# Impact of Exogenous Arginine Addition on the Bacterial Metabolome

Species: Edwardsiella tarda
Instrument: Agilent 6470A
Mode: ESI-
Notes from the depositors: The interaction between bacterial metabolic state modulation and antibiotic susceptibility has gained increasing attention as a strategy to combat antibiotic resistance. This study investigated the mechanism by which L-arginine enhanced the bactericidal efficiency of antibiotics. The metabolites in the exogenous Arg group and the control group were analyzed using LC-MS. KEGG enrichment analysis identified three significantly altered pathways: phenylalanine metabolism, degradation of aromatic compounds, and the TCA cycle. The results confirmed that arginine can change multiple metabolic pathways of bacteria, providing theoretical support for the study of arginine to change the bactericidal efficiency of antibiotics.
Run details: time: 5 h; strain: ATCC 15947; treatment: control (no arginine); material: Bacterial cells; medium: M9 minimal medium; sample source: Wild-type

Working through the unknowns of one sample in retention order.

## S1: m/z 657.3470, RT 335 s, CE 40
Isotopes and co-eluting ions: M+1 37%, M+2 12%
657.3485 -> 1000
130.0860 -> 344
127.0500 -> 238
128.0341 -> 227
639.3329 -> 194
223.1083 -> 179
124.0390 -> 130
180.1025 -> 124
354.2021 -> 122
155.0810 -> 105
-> Mass differences fit H2O to 639.3329. Candidate ion formulas, none certain: C34H49N4O9- (score 0.18, explains 100%); C38H49N4O4S- (score 0.16, explains 100%).

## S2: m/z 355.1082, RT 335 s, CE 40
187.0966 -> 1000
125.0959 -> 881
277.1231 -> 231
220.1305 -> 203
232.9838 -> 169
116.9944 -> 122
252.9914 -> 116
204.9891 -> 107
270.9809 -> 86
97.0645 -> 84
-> Candidate ion formulas, none certain: C13H24ClN2O5S- (score 0.15, explains 77%). The spectrum may be mixed.

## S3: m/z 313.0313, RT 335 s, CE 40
188.9959 -> 1000
189.0163 -> 924 "C5H5F4O3- loss of C4H3F3O"
164.9961 -> 859
169.0096 -> 858
116.9945 -> 854 "C5F3- loss of C4H8F4O4"
209.0028 -> 799
130.0861 -> 740
140.9948 -> 713
161.0014 -> 575
221.1006 -> 574
-> Ion formula probably C9H8F7O4-. Another ion of the same compound would help confirm this. (p = 0.61) The spectrum may be mixed.

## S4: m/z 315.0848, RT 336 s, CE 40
163.0390 -> 1000 "C9H7O3- loss of C6H7F3O"
91.0541 -> 570 "C7H7-"
129.0546 -> 497 "C6H9O3- loss of C9H5F3O"
315.0842 -> 276 "precursor"
171.0054 -> 148 "C8H2F3O- loss of C7H12O3"
116.9944 -> 146 "C5F3- loss of C10H14O4"
169.0468 -> 132
182.9867 -> 111
191.0120 -> 108
210.9819 -> 91
-> Ion formula probably C15H14F3O4-. (p = 0.56) The spectrum may be mixed.

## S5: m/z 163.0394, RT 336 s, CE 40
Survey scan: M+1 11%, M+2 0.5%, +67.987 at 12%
91.0542 -> 1000 "C7H7- loss of C2O3"
92.9945 -> 200
142.9916 -> 150
163.0388 -> 73 "precursor"
118.9912 -> 63
135.0442 -> 55 "C8H7O2- loss of CO"
119.0490 -> 51 "C8H7O- loss of CO2"
92.0573 -> 32
-> Ion C9H7O3-, likely [M-H]- of C9H8O3; structure open. (p = 0.77).
Candidates for C9H8O3 [M-H]-, with the chance of each: Phenylpyruvic acid, O=C(O)C(=O)Cc1ccccc1, p=0.14; 3-ethenyl-4-[(Z)-prop-1-enyl]furan-2,5-dione, C=CC1=C(C=CC)C(=O)OC1=O, p=0.03; none of these, p=0.83

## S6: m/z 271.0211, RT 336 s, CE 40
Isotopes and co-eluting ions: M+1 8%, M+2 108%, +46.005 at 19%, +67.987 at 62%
271.0211 -> 1000 "precursor"
147.0051 -> 876 "C6H2F3O- loss of CH4F4O2"
167.0119 -> 855
92.9945 -> 583 "C3F3- loss of C4H6F4O3"
207.0251 -> 552
116.9945 -> 548 "C5F3- loss of C2H6F4O3"
204.9884 -> 514 "C6F7- loss of CH6O3"
230.9852 -> 462
187.0182 -> 451 "C6H4F5O- loss of CH2F2O2"
250.9947 -> 381
-> Ion formula probably C7H6F7O3-. Another ion of the same compound would help confirm this. (p = 0.89)

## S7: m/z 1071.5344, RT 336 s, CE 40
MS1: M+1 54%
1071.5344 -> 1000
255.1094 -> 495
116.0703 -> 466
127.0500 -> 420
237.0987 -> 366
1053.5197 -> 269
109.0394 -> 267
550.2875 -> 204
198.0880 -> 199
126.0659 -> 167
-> Mass differences fit H2O to 1053.5197.

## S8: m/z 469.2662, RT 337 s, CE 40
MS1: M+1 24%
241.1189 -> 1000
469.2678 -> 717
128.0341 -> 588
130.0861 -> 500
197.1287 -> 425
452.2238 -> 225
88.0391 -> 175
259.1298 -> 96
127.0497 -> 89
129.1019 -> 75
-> Candidate ion formulas, none certain: C22H37N4O7- (score 0.19, explains 94%).

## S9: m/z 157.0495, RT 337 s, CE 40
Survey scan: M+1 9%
113.0596 -> 1000 "C6H9O2- loss of CO2"
157.0495 -> 173 "precursor"
116.9944 -> 75
137.0009 -> 62
92.9943 -> 30
114.0630 -> 26
113.0008 -> 22
-> Ion C7H9O4-, likely [M-H]- of C7H10O4; structure open. (p = 0.88)

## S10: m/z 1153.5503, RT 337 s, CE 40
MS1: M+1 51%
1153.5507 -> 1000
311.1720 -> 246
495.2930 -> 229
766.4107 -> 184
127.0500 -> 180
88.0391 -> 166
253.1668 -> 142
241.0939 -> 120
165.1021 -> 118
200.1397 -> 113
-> Unknown.

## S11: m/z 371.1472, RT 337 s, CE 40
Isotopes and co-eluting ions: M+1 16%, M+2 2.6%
171.1019 -> 1000 "C9H15O3-"
371.1473 -> 175 "precursor"
339.1210 -> 85 "C13H24O8P- loss of CH4O"
130.0860 -> 51
78.9578 -> 36
185.0212 -> 26
172.1048 -> 26
110.9839 -> 24
-> Ion formula probably C14H28O9P-. (p = 0.62)

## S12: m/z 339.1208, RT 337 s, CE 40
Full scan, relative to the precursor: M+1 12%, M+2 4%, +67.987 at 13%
171.1017 -> 1000 "C9H15O3- loss of C4H9O5P"
339.1198 -> 118 "precursor"
130.0861 -> 117
323.1600 -> 73
183.1492 -> 55
172.1057 -> 42
78.9578 -> 38
185.0210 -> 35
214.9938 -> 33
152.9953 -> 25
-> Ion formula probably C13H24O8P-. (p = 0.71)

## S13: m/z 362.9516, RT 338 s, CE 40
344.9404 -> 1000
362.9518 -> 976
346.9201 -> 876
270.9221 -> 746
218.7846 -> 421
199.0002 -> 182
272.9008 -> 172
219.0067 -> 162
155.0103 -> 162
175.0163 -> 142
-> Mass differences fit H2O to 344.9404. Candidate ion formulas, none certain: C11H8ClN2O6S2- (score 0.09, explains 74%). The spectrum may be mixed.

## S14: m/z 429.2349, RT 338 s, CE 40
130.0860 -> 1000 "C6H12NO2-"
78.9578 -> 934
394.1987 -> 653
411.2232 -> 521 "C19H31N4O6- loss of H2O"
399.2607 -> 382
429.2328 -> 347 "precursor"
129.1016 -> 291 "C6H13N2O-"
219.8786 -> 219
143.1178 -> 217 "C7H15N2O-"
96.0079 -> 199 "C4H2NO2-"
-> Ion formula probably C19H33N4O7-. (p = 0.72) The spectrum may be mixed.

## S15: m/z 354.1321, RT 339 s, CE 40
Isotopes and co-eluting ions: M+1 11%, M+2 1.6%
186.1127 -> 1000 "C9H16NO3- loss of C4H9O5P"
168.1019 -> 725 "C9H14NO2- loss of C4H11O6P"
354.1314 -> 617 "precursor"
125.0959 -> 138 "C8H13O-"
187.0960 -> 119 "C9H15O4- loss of C4H10NO4P"
78.9578 -> 107 "O3P-"
185.0209 -> 102 "C4H10O6P- loss of C9H15NO2"
110.9838 -> 86 "CH4O4P-"
167.0105 -> 66 "C4H8O5P- loss of C9H17NO3"
122.0959 -> 31
-> Ion C13H25NO8P-, likely [M-H]- of C13H26NO8P; structure open. (p = 0.77)

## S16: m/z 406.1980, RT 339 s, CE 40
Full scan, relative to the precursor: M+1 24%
406.1955 -> 1000 "precursor"
164.0706 -> 450 "C9H10NO2-"
388.1871 -> 313 "C20H26N3O5- loss of H2O"
180.1023 -> 203 "C10H14NO2-"
222.1239 -> 178 "C11H16N3O2- loss of C9H12O4"
127.0502 -> 144 "C5H7N2O2-"
147.0442 -> 137 "C9H7O2-"
171.1011 -> 135 "C9H15O3-"
130.0863 -> 106 "C6H12NO2-"
78.9574 -> 93
-> [M-H]- of C20H29N3O6; a weak lead is Glu-Ile-Phe, CCC(C)C(NC(=O)C(N)CCC(=O)O)C(=O)NC(Cc1ccccc1)C(=O)O or something close to it. (p = 0.52)

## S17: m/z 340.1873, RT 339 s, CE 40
323.1608 -> 1000 "C16H23N2O5- loss of NH3"
130.0861 -> 817 "C6H12NO2-"
172.1051 -> 452
340.1862 -> 360 "precursor"
98.0234 -> 242 "C4H4NO2-"
138.0912 -> 228 "C8H12NO-"
171.1018 -> 186 "C9H15O3- loss of C7H11N3O2"
152.9949 -> 174
183.1489 -> 169 "C10H19N2O- loss of C6H7NO4"
78.9580 -> 129
-> Ion formula probably C16H26N3O5-. This scan alone may not settle the call. (p = 0.78) The spectrum may be mixed.

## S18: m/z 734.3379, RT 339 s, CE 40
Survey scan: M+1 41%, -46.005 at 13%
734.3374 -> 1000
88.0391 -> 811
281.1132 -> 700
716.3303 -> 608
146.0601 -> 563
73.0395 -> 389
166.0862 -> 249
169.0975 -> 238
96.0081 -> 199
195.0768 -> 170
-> No confident match or formula.

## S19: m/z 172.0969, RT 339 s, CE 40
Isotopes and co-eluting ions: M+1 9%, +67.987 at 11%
130.0862 -> 1000 "C6H12NO2- loss of C2H2O"
172.0968 -> 406 "precursor"
88.0391 -> 206 "C3H6NO2- loss of C5H8O"
128.1069 -> 82 "C7H14NO- loss of CO2"
152.9960 -> 67
132.9895 -> 49
104.9944 -> 44
144.0443 -> 42
154.0857 -> 31
100.0391 -> 22
-> Composition C8H14NO3-; not identified further. Likely class: Carboxylic acids and derivatives. This scan alone may not settle the call. (p = 0.98)

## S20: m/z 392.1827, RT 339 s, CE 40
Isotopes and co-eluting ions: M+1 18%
357.1453 -> 1000 "C19H21N2O5- loss of H2O + NH3"
374.1718 -> 791 "C19H24N3O5- loss of H2O"
96.0078 -> 385 "C4H2NO2-"
130.0860 -> 381 "C6H12NO2-"
98.0234 -> 271 "C4H4NO2-"
392.1828 -> 252 "precursor"
113.0345 -> 249 "C4H5N2O2-"
220.9145 -> 160
200.0707 -> 150 "C12H10NO2- loss of C7H16N2O4"
138.0910 -> 146 "C8H12NO-"
-> [M-H]- of C19H27N3O6; a weak lead is Asp-Phe-Ile, CCC(C)C(NC(=O)C(Cc1ccccc1)NC(=O)C(N)CC(=O)O)C(=O)O or something close to it. (p = 0.52).
Candidates for C19H27N3O6 [M-H]-, with the chance of each: Asp-Phe-Leu, CC(C)CC(NC(=O)C(Cc1ccccc1)NC(=O)C(N)CC(=O)O)C(=O)O, p=0.30; Asp-Phe-Ile, CCC(C)C(NC(=O)C(Cc1ccccc1)NC(=O)C(N)CC(=O)O)C(=O)O, p=0.18; none of these, p=0.52

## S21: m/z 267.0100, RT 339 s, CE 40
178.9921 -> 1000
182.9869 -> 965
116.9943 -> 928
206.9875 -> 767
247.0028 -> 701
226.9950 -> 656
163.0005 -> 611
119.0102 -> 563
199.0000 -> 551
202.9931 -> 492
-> Mass differences fit HF to 247.0028, C2H4O2 to 206.9875, CH2O2 + H2O to 202.9931. The spectrum may be mixed.

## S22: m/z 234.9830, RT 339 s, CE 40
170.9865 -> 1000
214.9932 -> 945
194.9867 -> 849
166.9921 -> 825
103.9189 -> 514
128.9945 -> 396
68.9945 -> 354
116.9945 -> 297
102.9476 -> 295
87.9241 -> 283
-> No confident match or formula. The spectrum may be mixed.

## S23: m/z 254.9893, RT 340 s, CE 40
170.9867 -> 1000
142.9914 -> 822 "C4F5- loss of C2H2F2O3"
187.0004 -> 796
151.0166 -> 761
214.9934 -> 653
190.9933 -> 589 "C5HF6O- loss of CHFO2"
104.9944 -> 586 "C4F3- loss of C2H2F4O3"
212.0453 -> 564
254.9880 -> 559 "precursor"
194.9869 -> 545 "C4HF6O2- loss of C2HFO"
-> Ion formula probably C6H2F7O3-. This scan alone may not settle the call. (p = 0.74) The spectrum may be mixed.

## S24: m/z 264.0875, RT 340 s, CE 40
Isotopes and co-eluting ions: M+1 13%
164.0706 -> 1000 "C9H10NO2- loss of C4H4O3"
246.0767 -> 752 "C13H12NO4- loss of H2O"
98.0235 -> 432 "C4H4NO2- loss of C9H10O3"
147.0439 -> 361 "C9H7O2- loss of C4H7NO3"
180.0655 -> 295 "C9H10NO3- loss of C4H4O2"
202.0867 -> 292 "C12H12NO2- loss of CH2O3"
184.0758 -> 289 "C12H10NO- loss of CH4O4"
111.0314 -> 232 "C5H5NO2-•"
218.1994 -> 206
216.9888 -> 183
-> [M-H]- of C13H15NO5; a weak lead is N-succinyl-phenylalanine, O=C(O)CCC(=O)NC(Cc1ccccc1)C(=O)O or something close to it. (p = 0.52).
Candidates for C13H15NO5 [M-H]-, with the chance of each: N-succinyl-phenylalanine, O=C(O)CCC(=O)NC(Cc1ccccc1)C(=O)O, p=0.29; none of these, p=0.71

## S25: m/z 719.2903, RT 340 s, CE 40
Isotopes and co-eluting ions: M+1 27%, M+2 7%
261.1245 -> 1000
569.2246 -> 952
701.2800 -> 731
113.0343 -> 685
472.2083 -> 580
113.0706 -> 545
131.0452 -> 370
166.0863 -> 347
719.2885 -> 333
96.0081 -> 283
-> Unassigned.

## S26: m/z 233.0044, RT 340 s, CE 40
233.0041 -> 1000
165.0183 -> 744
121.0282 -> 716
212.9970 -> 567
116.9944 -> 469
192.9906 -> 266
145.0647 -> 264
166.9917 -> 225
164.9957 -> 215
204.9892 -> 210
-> Ion formula probably C7H3F6O2-. Another ion of the same compound would help confirm this. The spectrum may be mixed.

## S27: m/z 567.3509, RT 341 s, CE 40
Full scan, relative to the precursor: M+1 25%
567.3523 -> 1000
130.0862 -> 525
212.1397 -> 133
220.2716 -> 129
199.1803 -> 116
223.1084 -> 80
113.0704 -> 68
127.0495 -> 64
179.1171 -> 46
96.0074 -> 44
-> Not annotated.

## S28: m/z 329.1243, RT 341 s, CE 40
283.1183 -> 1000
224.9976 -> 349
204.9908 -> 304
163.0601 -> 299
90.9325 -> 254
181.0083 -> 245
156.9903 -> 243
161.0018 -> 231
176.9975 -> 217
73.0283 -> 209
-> Composition C15H21O8-; not identified further. Some main peaks are unassigned, so the spectrum may be mixed. The spectrum may be mixed.

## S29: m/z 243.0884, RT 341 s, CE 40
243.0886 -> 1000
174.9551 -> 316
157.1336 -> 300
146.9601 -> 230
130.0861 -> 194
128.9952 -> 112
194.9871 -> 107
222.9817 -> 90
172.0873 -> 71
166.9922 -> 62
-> Ion formula probably C12H11N4O2-. The spectrum may be mixed.

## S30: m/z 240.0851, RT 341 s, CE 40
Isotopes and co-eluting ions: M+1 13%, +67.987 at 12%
172.0969 -> 1000 "C8H14NO3- loss of CHNaO2"
130.0861 -> 710 "C6H12NO2- loss of C3H3NaO3"
183.9123 -> 609
181.8967 -> 406
137.0007 -> 194
157.0072 -> 182
220.9824 -> 160
220.0896 -> 150
154.9919 -> 140
166.9093 -> 94
-> Ion C9H15NNaO5-, likely [M-H+HCOONa]- of C8H15NO3; structure open. Another ion of the same compound would help confirm this. (p = 0.83)

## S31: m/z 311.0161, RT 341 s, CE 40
174.9553 -> 1000
146.9600 -> 624
100.0755 -> 348
207.0071 -> 298
290.9924 -> 296
187.0004 -> 294 "C5H3F4O3- loss of C4H3F3O"
178.9916 -> 287
243.1339 -> 284
122.0605 -> 279
206.9868 -> 223
-> Ion formula probably C9H6F7O4-. Another ion of the same compound would help confirm this. (p = 0.63) The spectrum may be mixed.

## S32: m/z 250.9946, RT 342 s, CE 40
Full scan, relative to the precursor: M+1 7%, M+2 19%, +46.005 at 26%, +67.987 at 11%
250.9940 -> 1000 "precursor"
230.9869 -> 290 "C7HF6O2- loss of HF"
210.9812 -> 238
182.9870 -> 231
116.9946 -> 157 "C5F3- loss of C2H2F4O2"
163.0388 -> 116
87.0076 -> 86
147.0054 -> 82
217.9506 -> 80
142.9917 -> 74 "C4F5- loss of C3H2F2O2"
-> Ion formula probably C7H2F7O2-. (p = 0.75)

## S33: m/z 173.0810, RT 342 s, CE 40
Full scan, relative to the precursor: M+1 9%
111.0804 -> 1000 "C7H11O- loss of CH2O3"
173.0813 -> 748 "precursor"
131.0897 -> 121
152.9958 -> 108
83.0490 -> 108 "C5H7O- loss of C3H6O3"
104.9945 -> 71
132.9895 -> 71
129.0909 -> 65 "C7H13O2- loss of CO2"
57.0334 -> 48 "C3H5O- loss of C5H8O3"
130.0860 -> 41
-> [M-H]- of C8H14O4, probably Suberic acid, O=C(O)CCCCCCC(=O)O. This scan alone may not settle the call. (p = 0.74).
Candidates for C8H14O4 [M-H]-, with the chance of each: Suberic acid, O=C(O)CCCCCCC(=O)O, p=0.74; none of these, p=0.26

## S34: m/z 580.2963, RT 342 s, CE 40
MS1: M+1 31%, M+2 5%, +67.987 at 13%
580.2964 -> 1000 "precursor"
362.1696 -> 488
318.1798 -> 146
380.1808 -> 81 "C18H26N3O6-"
149.0323 -> 77 "C5H6N2NaO2-"
550.2856 -> 68 "C24H41N5NaO8- loss of CH2O"
337.1495 -> 66
562.2880 -> 66
336.1904 -> 66
217.0954 -> 63
-> Ion C25H43N5NaO9-, likely [M+Na-2H]- of C25H45N5O9; structure open. Another ion of the same compound would help confirm this. (p = 0.89)
